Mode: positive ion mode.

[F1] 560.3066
x:81.0700 h:4 ann:C6H9+ | x:85.0284 h:13 ann:C4H5O2+ | x:107.0853 h:4 ann:C8H11+ | x:135.1163 h:4 ann:C10H15+
x:141.0180 h:14 ann:C6H5O4+ | x:145.1012 h:6 ann:C11H13+ | x:159.1167 h:4 ann:C12H15+ | x:161.1322 h:4 ann:C12H17+
x:253.1954 h:18 ann:C19H25+ | x:271.2065 h:19 ann:C19H27O+ | x:277.1957 h:5 ann:C21H25+ | x:283.2049 h:13 ann:C20H27O+
x:295.2055 h:30 ann:C21H27O+ | x:301.2151 h:12 ann:C20H29O2+ | x:313.2150 h:53 | x:331.2267 h:100 ann:C21H31O3+
x:332.2303 h:10 | x:349.2363 h:17 ann:C21H33O4+
Interpretation: Ion C27H46NO11+, likely [M+NH4]+ of C27H42O11; structure open. RT = 217 s.
Candidates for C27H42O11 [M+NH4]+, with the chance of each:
CC12CCC(OC3OC(C(=O)O)C(O)C(O)C3O)CC1CCC1C2C(O)CC2(C)C1CCC2(O)C(=O)CO: 12%
Cortolone-3-glucuronide, CC12CC(OC3OC(C(=O)O)C(O)C(O)C3O)CCC1CCC1C2C(=O)CC2(C)C1CCC2(O)C(O)CO: 9%
not listed: 79%

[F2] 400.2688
x:60.0811 h:15 ann:C3H10N+ | x:79.0543 h:6 ann:C6H7+ | x:81.0699 h:9 ann:C6H9+ | x:85.0284 h:8 ann:C4H5O2+
x:93.0698 h:12 ann:C7H9+ | x:95.0854 h:12 ann:C7H11+ | x:97.0647 h:16 ann:C6H9O+ | x:105.0698 h:14 ann:C8H9+
x:119.0854 h:10 ann:C9H11+ | x:121.1010 h:26 ann:C9H13+ | x:133.1010 h:15 ann:C10H13+ | x:135.1166 h:6 ann:C10H15+
x:144.1018 h:8 ann:C7H14NO2+ | x:161.1323 h:71 ann:C12H17+ | x:179.1429 h:7 ann:C12H19O+ | x:197.1533 h:16 ann:C12H21O2+
x:221.1535 h:7 ann:C14H21O2+ | x:400.2690 h:100 ann:C21H38NO6+ (precursor)
Interpretation: Tentatively the lipid CAR 14:2;O2 (C21H37NO6, [M+H]+). RT = 219 s

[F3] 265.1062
x:81.0699 h:3 | x:91.0542 h:3 | x:93.0697 h:3 | x:130.0497 h:6
x:135.0805 h:3 | x:144.9917 h:3 | x:151.0753 h:79 ann:C9H11O2+ | x:152.0787 h:3
x:163.0025 h:10 | x:163.0752 h:6 ann:C10H11O2+ | x:165.0546 h:100 ann:C9H9O3+ | x:166.0575 h:4
x:201.1273 h:3 | x:205.0859 h:11 ann:C12H13O3+ loss of C2H4O2 | x:223.0964 h:28 ann:C12H15O4+ loss of C2H2O | x:229.1223 h:5
x:247.1323 h:10 | x:247.1690 h:4
Interpretation: Ion formula C14H17O5+; adduct and structure open. This scan alone may not settle the call. RT = 220 s

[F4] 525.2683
x:85.0284 h:7 ann:C4H5O2+ | x:113.0595 h:10 ann:C6H9O2+ | x:125.0596 h:5 ann:C7H9O2+ | x:141.0181 h:24 ann:C6H5O4+
x:149.1324 h:4 ann:C11H17+ | x:159.0288 h:7 ann:C6H7O5+ | x:161.0958 h:5 ann:C11H13O+ | x:175.1479 h:8 ann:C13H19+
x:201.1634 h:4 ann:C15H21+ | x:253.1950 h:8 ann:C19H25+ | x:269.1893 h:9 ann:C19H25O+ | x:271.2052 h:19 ann:C19H27O+
x:287.1999 h:20 ann:C19H27O2+ | x:295.2041 h:7 | x:313.2152 h:16 ann:C21H29O2+ | x:331.2262 h:29 ann:C21H31O3+
x:349.2373 h:100 ann:C21H33O4+ | x:350.2401 h:10
Interpretation: Tentatively CC12CC(=O)C3C(CCC4CC(O)CCC43C)C1CCC2C(=O)COC1OC(C(=O)O)C(O)C(O)C1O or a related isomer (C27H40O10, [M+H]+). RT = 221 s.
Candidates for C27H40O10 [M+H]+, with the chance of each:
CC12CC(=O)C3C(CCC4CC(O)CCC43C)C1CCC2C(=O)COC1OC(C(=O)O)C(O)C(O)C1O: 28%
not listed: 72%

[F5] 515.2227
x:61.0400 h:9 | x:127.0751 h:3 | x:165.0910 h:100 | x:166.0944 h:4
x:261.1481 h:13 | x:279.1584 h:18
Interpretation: Ranked ion formulas (unconfirmed): C23H35N2O11+, score 0.61. If C23H35N2O11+: peaks explained: 279.1584 C16H23O4+, 261.1481 C16H21O3+, 165.0910 C10H13O2+. RT = 219 s

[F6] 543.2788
x:85.0284 h:7 ann:C4H5O2+ | x:95.0854 h:5 ann:C7H11+ | x:141.0181 h:42 ann:C6H5O4+ | x:147.1167 h:5 ann:C11H15+
x:149.1324 h:9 ann:C11H17+ | x:159.0287 h:11 ann:C6H7O5+ | x:161.0959 h:13 ann:C11H13O+ | x:175.1116 h:8 ann:C12H15O+
x:253.1946 h:32 ann:C19H25+ | x:269.1894 h:6 ann:C19H25O+ | x:271.2051 h:70 ann:C19H27O+ | x:272.2084 h:6
x:283.2050 h:12 ann:C20H27O+ | x:295.2046 h:14 ann:C21H27O+ | x:313.2151 h:32 ann:C21H29O2+ | x:331.2262 h:100 ann:C21H31O3+
x:332.2296 h:9 | x:349.2372 h:9 ann:C21H33O4+
Interpretation: Tentatively Cortolone-3-glucuronide, CC12CC(OC3OC(C(=O)O)C(O)C(O)C3O)CCC1CCC1C2C(=O)CC2(C)C1CCC2(O)C(O)CO or a related isomer (C27H42O11, [M+H]+). RT = 221 s.
Candidates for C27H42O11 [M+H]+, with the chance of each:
CC12CCC(OC3OC(C(=O)O)C(O)C(O)C3O)CC1CCC1C2C(=O)CC2(C)C1CCC2(O)C(O)CO: 16%
Cortolone-3-glucuronide, CC12CC(OC3OC(C(=O)O)C(O)C(O)C3O)CCC1CCC1C2C(=O)CC2(C)C1CCC2(O)C(O)CO: 7%
CC12CCC(O)CC1CCC1C2C(O)CC2(C)C1CCC2(O)C(=O)COC1OC(C(=O)O)C(O)C(O)C1O: 4%
not listed: 73%

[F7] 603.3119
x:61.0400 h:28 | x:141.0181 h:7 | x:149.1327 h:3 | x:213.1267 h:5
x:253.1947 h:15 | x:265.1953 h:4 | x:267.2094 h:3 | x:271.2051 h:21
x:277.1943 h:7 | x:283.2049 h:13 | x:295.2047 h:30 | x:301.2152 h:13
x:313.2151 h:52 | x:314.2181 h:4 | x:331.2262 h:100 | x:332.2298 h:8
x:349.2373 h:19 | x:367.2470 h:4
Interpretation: Fragments with one fitting formula: 141.0181 C6H5O4+. Ranked ion formulas (unconfirmed): C28H47N2O12+, score 0.46. RT = 216 s

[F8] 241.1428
x:69.0702 h:12 ann:C5H9+ | x:81.0700 h:3 | x:85.0285 h:100 ann:C4H5O2+ | x:95.0856 h:3
x:111.1168 h:7 ann:C8H15+ | x:121.0647 h:8 ann:C8H9O+ | x:121.1010 h:4 | x:139.1116 h:7 ann:C9H15O+
x:163.0754 h:3 | x:177.0907 h:3 | x:181.0859 h:18 ann:C10H13O3+ loss of C3H8O | x:223.0976 h:3
Interpretation: Ion C13H21O4+, likely [M+H]+ of C13H20O4; structure open. RT = 222 s

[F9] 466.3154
x:76.0395 h:27 ann:C2H6NO2+ | x:86.0964 h:17 ann:C5H12N+ | x:137.0596 h:17 ann:C8H9O2+ | x:158.0812 h:12 ann:C7H12NO3+
x:159.1171 h:12 ann:C12H15+ | x:199.1482 h:12 ann:C15H19+ | x:203.0700 h:72 ann:C12H11O3+ | x:204.0736 h:65
x:205.0756 h:14 | x:209.1325 h:20 ann:C16H17+ | x:213.1637 h:11 ann:C16H21+ | x:227.1433 h:15 ann:C16H19O+
x:288.1586 h:49 | x:289.1620 h:100 | x:290.1679 h:42 | x:319.2413 h:28 ann:C24H31+
x:337.2518 h:47 ann:C24H33O+ | x:412.2846 h:59 ann:C26H38NO3+ loss of 3 H2O
Interpretation: Ion formula C26H44NO6+; adduct and structure open. Class: Steroids and steroid derivatives. This scan alone may not settle the call. RT = 224 s

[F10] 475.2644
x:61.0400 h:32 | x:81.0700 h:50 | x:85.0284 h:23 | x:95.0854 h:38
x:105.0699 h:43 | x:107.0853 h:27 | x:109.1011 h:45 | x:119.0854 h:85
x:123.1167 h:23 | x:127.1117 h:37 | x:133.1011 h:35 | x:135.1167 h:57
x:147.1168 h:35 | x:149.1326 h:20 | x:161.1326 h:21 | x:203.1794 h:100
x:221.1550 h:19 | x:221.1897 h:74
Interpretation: Ranked ion formulas (unconfirmed): C22H39N2O9+, score 0.64. If C22H39N2O9+: main product ions: 221.1897 C15H25O+, 203.1794 C15H23+, 161.1326 C12H17+, 149.1326 C11H17+, 147.1168 C11H15+, 135.1167 C10H15+, 133.1011 C10H13+, 127.1117 C8H15O+, 123.1167 C9H15+, 119.0854 C9H11+, 109.1011 C8H13+, 107.0853 C8H11+, 105.0699 C8H9+, 95.0854 C7H11+, 85.0284 C4H5O2+, 81.0700 C6H9+. RT = 224 s

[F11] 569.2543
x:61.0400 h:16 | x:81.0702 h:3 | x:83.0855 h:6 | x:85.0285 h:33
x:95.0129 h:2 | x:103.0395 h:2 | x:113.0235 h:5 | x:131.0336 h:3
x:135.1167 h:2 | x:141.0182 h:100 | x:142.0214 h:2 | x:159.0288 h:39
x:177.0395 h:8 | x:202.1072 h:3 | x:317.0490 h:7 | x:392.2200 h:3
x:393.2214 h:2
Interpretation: Fragments with one fitting formula: 159.0288 C6H7O5+, 141.0182 C6H5O4+, 113.0235 C5H5O3+, 85.0285 C4H5O2+, 83.0855 C6H11+. RT = 221 s

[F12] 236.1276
x:61.0401 h:9 | x:69.0701 h:10 ann:C5H9+ | x:72.0810 h:100 ann:C4H10N+ | x:81.0700 h:10 ann:C6H9+
x:91.0541 h:56 ann:C7H7+ | x:93.0697 h:9 ann:C7H9+ | x:95.0854 h:13 ann:C7H11+ | x:105.0698 h:10 ann:C8H9+
x:107.0856 h:9 ann:C8H11+ | x:109.1011 h:9 ann:C8H13+ | x:118.0861 h:47 ann:C5H12NO2+ | x:133.1006 h:8 ann:C10H13+
x:135.1166 h:13 ann:C10H15+ | x:153.1275 h:12 ann:C10H17O+ loss of C3HNO2 | x:171.1168 h:10 | x:189.1276 h:9
x:190.1220 h:22 ann:C12H16NO+ loss of CH2O2 | x:217.1226 h:18
Interpretation: Tentatively phenylacetylvaline, CC(C)C(NC(=O)Cc1ccccc1)C(=O)O (C13H17NO3, [M+H]+). RT = 218 s.
Candidates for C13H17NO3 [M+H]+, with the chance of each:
phenylacetylvaline, CC(C)C(NC(=O)Cc1ccccc1)C(=O)O: 67%
not listed: 33%

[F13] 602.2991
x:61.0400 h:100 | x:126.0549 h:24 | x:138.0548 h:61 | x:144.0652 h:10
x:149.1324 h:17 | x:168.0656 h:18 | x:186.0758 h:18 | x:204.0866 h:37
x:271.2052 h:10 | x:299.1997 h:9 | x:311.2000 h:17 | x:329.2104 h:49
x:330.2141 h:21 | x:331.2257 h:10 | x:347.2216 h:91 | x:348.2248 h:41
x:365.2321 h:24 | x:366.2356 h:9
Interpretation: Fragments with one fitting formula: 168.0656 C8H10NO3+, 149.1324 C11H17+, 144.0652 C6H10NO3+, 138.0548 C7H8NO2+, 126.0549 C6H8NO2+. RT = 223 s

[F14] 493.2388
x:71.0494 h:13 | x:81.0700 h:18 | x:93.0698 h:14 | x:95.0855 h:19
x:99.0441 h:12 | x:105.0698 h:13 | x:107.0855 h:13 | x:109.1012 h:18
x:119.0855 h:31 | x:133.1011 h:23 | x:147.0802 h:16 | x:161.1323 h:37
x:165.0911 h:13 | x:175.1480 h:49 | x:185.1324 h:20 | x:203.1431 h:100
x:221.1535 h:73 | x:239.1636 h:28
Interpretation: Ranked ion formulas (unconfirmed): C21H37N2O11+, score 0.65. If C21H37N2O11+: main product ions: 239.1636 C14H23O3+, 221.1535 C14H21O2+, 203.1431 C14H19O+, 185.1324 C14H17+, 175.1480 C13H19+, 165.0911 C10H13O2+, 161.1323 C12H17+, 147.0802 C10H11O+, 133.1011 C10H13+, 119.0855 C9H11+, 109.1012 C8H13+, 107.0855 C8H11+, 105.0698 C8H9+, 99.0441 C5H7O2+, 95.0855 C7H11+, 93.0698 C7H9+, 81.0700 C6H9+, 71.0494 C4H7O+. RT = 217 s

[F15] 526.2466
x:85.0285 h:19 ann:C4H5O2+ | x:113.0596 h:15 ann:C6H9O2+ | x:125.0596 h:8 ann:C7H9O2+ | x:141.0181 h:66 ann:C6H5O4+
x:159.0288 h:23 ann:C6H7O5+ | x:175.1479 h:9 ann:C13H19+ | x:201.1636 h:6 ann:C15H21+ | x:269.1895 h:8 ann:C19H25O+
x:271.2055 h:7 ann:C19H27O+ | x:287.1998 h:23 ann:C19H27O2+ | x:288.2031 h:9 | x:295.2046 h:7 ann:C21H27O+
x:313.2152 h:10 ann:C21H29O2+ | x:314.2182 h:6 | x:331.2264 h:13 ann:C21H31O3+ | x:332.2282 h:7
x:349.2373 h:100 ann:C21H33O4+ | x:350.2404 h:47
Interpretation: Ion C22H40NO13+, likely [M+NH4]+ of C22H36O13; structure open. This scan alone may not settle the call. RT = 221 s

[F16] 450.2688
x:81.0699 h:58 ann:C6H9+ | x:95.0854 h:57 ann:C7H11+ | x:105.0698 h:40 ann:C8H9+ | x:107.0854 h:33 ann:C8H11+
x:109.1011 h:56 ann:C8H13+ | x:113.0960 h:24 ann:C7H13O+ | x:119.0854 h:84 ann:C9H11+ | x:123.1167 h:26 ann:C9H15+
x:127.1116 h:40 ann:C8H15O+ | x:133.1010 h:39 ann:C10H13+ | x:135.1167 h:74 ann:C10H15+ | x:141.0181 h:23 ann:C6H5O4+
x:147.1167 h:38 ann:C11H15+ | x:149.1324 h:26 ann:C11H17+ | x:161.1323 h:35 ann:C12H17+ | x:203.1793 h:100 ann:C15H23+
x:221.1897 h:72 ann:C15H25O+ | x:239.1638 h:24 ann:C14H23O3+
Interpretation: Ion C21H40NO9+, likely [M+NH4]+ of C21H36O9; structure open. RT = 223 s

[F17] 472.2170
x:127.0752 h:3 | x:141.0181 h:7 ann:C6H5O4+ | x:153.0909 h:2 | x:165.0909 h:100 ann:C10H13O2+
x:166.0942 h:4 | x:261.1480 h:14 ann:C16H21O3+ | x:279.1584 h:17 ann:C16H23O4+
Interpretation: Likely alpha-CEHC glucuronide, Cc1c(C)c2c(c(C)c1OC1OC(C(=O)O)C(O)C(O)C1O)CCC(C)(CCC(=O)O)O2 or a close isomer (C22H30O10, [M+NH4]+). Class: Organooxygen compounds. RT = 218 s.
Candidates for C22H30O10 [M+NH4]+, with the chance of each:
alpha-CEHC glucuronide, Cc1c(C)c2c(c(C)c1OC1OC(C(=O)O)C(O)C(O)C1O)CCC(C)(CCC(=O)O)O2: 36%
not listed: 64%

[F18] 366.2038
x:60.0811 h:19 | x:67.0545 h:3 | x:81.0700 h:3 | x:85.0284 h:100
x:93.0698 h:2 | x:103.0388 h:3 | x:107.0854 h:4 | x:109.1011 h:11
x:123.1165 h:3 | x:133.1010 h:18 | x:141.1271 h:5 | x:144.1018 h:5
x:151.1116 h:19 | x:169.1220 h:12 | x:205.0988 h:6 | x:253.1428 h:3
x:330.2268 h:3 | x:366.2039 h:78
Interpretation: Fragments with one fitting formula: 169.1220 C10H17O2+, 151.1116 C10H15O+, 144.1018 C7H14NO2+, 133.1010 C10H13+, 109.1011 C8H13+, 85.0284 C4H5O2+, 60.0811 C3H10N+. Ranked ion formulas (unconfirmed): C16H33NO6P+, score 0.09. RT = 219 s

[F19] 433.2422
x:81.0700 h:52 ann:C6H9+ | x:93.0698 h:24 ann:C7H9+ | x:95.0854 h:49 ann:C7H11+ | x:105.0699 h:30 ann:C8H9+
x:107.0854 h:40 ann:C8H11+ | x:109.1012 h:45 ann:C8H13+ | x:119.0855 h:59 ann:C9H11+ | x:121.1011 h:19 ann:C9H13+
x:123.1167 h:28 ann:C9H15+ | x:127.1116 h:33 ann:C8H15O+ | x:133.1010 h:38 ann:C10H13+ | x:135.1167 h:100 ann:C10H15+
x:141.0181 h:20 ann:C6H5O4+ | x:147.1167 h:42 ann:C11H15+ | x:149.1325 h:29 ann:C11H17+ | x:161.1324 h:29 ann:C12H17+
x:203.1794 h:89 ann:C15H23+ | x:221.1898 h:57 ann:C15H25O+
Interpretation: Ion C21H37O9+, likely [M+H]+ of C21H36O9; structure open. RT = 223 s

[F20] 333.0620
x:60.0812 h:16 ann:C3H10N+ | x:69.0700 h:20 ann:C5H9+ | x:81.0699 h:30 ann:C6H9+ | x:85.0285 h:100 ann:C4H5O2+
x:93.0699 h:18 ann:C7H9+ | x:95.0855 h:28 ann:C7H11+ | x:109.1013 h:20 ann:C8H13+ | x:122.0270 h:38 ann:C3H8NO2S+
x:123.1166 h:18 | x:129.0730 h:25 | x:130.0500 h:17 ann:C5H8NO3+ | x:133.1009 h:23 ann:C10H13+
x:135.1168 h:18 | x:149.0597 h:39 ann:C9H9O2+ | x:162.0215 h:27 ann:C5H8NO3S+ | x:164.0376 h:16 ann:C5H10NO3S+
x:215.0815 h:22 | x:333.0628 h:85 ann:C12H14N4NaO4S+ (precursor)
Interpretation: Tentatively Sulfadimethoxine, COc1cc(NS(=O)(=O)c2ccc(N)cc2)nc(OC)n1 (C12H14N4O4S, [M+Na]+). Class: Benzene and substituted derivatives. This ion alone may not settle the call. RT = 217 s

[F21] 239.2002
x:69.0701 h:16 ann:C5H9+ | x:81.0700 h:33 ann:C6H9+ | x:93.0698 h:18 ann:C7H9+ | x:95.0854 h:34 ann:C7H11+
x:105.0698 h:22 ann:C8H9+ | x:107.0855 h:21 ann:C8H11+ | x:109.1011 h:24 ann:C8H13+ | x:111.1168 h:19 ann:C8H15+
x:119.0854 h:37 ann:C9H11+ | x:133.0647 h:20 | x:133.1010 h:22 | x:135.1167 h:24 ann:C10H15+
x:147.1167 h:16 | x:149.1325 h:16 ann:C11H17+ loss of C4H10O2 | x:161.0596 h:17 | x:179.0701 h:100
x:203.1794 h:35 ann:C15H23+ loss of 2 H2O | x:221.1898 h:24 ann:C15H25O+ loss of H2O
Interpretation: Ion formula C15H27O2+; adduct and structure open. RT = 224 s

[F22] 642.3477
x:76.0395 h:29 ann:C2H6NO2+ | x:81.0699 h:8 ann:C6H9+ | x:107.0856 h:7 ann:C8H11+ | x:145.1011 h:6 ann:C11H13+
x:158.0813 h:15 ann:C7H12NO3+ | x:159.1169 h:15 ann:C12H15+ | x:199.1477 h:12 ann:C15H19+ | x:209.1324 h:27 ann:C16H17+
x:211.1479 h:7 ann:C16H19+ | x:213.1637 h:13 ann:C16H21+ | x:227.1432 h:18 ann:C16H19O+ | x:227.1779 h:7
x:319.2416 h:38 ann:C24H31+ | x:333.0634 h:7 | x:337.2520 h:62 ann:C24H33O+ | x:412.2845 h:100 ann:C26H38NO3+
x:413.2878 h:12 | x:430.2946 h:33 ann:C26H40NO4+
Interpretation: Tentatively CC(CCC(=O)NCC(=O)O)C1CCC2C3C(O)CC4CC(OC5OC(C(=O)O)C(O)C(O)C5O)CCC4(C)C3CC(O)C12C or a related isomer (C32H51NO12, [M+H]+). Class: Steroids and steroid derivatives. RT = 215 s.
Candidates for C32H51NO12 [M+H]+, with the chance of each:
CC(CCC(=O)NCC(=O)O)C1CCC2C3C(O)CC4CC(OC5OC(C(=O)O)C(O)C(O)C5O)CCC4(C)C3CC(O)C12C: 19%
CC(CCC(=O)NCC(=O)O)C1CCC2C3CCC4CC(OC5OC(C(=O)O)C(O)C(O)C5O)CC(O)C4(C)C3CC(O)C12C: 4%
CC(CCC(=O)NCC(=O)O)C1CCC2C3C(O)CC4CC(O)CCC4(C)C3CC(OC3OC(C(=O)O)C(O)C(O)C3O)C12C (in silico): 3%
not listed: 74%

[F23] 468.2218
x:76.0394 h:7 ann:C2H6NO2+ | x:85.0283 h:4 | x:86.0964 h:77 ann:C5H12N+ | x:105.0697 h:4
x:141.0180 h:4 | x:159.1166 h:5 ann:C12H15+ | x:168.1379 h:5 ann:C10H18NO+ | x:207.1014 h:6 ann:C12H15O3+
x:210.1350 h:4 | x:228.1466 h:4 | x:292.1899 h:100 ann:C17H26NO3+ | x:293.1653 h:7
x:293.1951 h:4 | x:320.2451 h:10 | x:338.2545 h:12 | x:339.2586 h:4
x:413.2877 h:17 | x:414.2911 h:5
Interpretation: Best ion formula, uncertain: C23H34NO9+. This scan alone may not settle the call. RT = 222 s.
Candidates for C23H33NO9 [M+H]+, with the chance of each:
COc1cc(CCCCC(=O)N2CCCCC2)ccc1OC1OC(C(=O)O)C(O)C(O)C1O (in silico): 11%
not listed: 89%

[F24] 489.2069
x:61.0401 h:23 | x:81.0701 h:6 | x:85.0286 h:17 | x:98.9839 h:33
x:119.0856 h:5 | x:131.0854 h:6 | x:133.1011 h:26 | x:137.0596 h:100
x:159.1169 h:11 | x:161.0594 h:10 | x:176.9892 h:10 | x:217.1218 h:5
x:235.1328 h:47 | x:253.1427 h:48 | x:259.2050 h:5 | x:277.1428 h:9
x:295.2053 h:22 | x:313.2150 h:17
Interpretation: Fragments with one fitting formula: 159.1169 C12H15+, 133.1011 C10H13+, 131.0854 C10H11+, 119.0856 C9H11+, 85.0286 C4H5O2+, 81.0701 C6H9+. RT = 216 s

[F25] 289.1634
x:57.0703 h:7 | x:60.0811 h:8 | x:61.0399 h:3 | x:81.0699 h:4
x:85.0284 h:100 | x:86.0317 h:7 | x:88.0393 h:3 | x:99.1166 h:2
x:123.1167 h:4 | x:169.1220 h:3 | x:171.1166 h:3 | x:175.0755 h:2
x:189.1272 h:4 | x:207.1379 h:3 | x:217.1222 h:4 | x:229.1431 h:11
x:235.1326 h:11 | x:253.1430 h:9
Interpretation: Mass differences fit 3 H2O to 235.1326, C2H4O2 to 229.1431. Fragments with one fitting formula: 85.0284 C4H5O2+, 60.0811 C3H10N+, 57.0703 C4H9+. Ranked ion formulas (unconfirmed): C14H25O6+, score 0.33. RT = 219 s

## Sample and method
Organism: Homo sapiens
MS platform: Q Exactive
Preparation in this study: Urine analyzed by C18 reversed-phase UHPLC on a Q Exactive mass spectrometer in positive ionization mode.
Run details: material: urine; method: C18 RP-UHPLC positive mode, Q Exactive; clinical group: healthy
Study: SEED Grants - - Urine
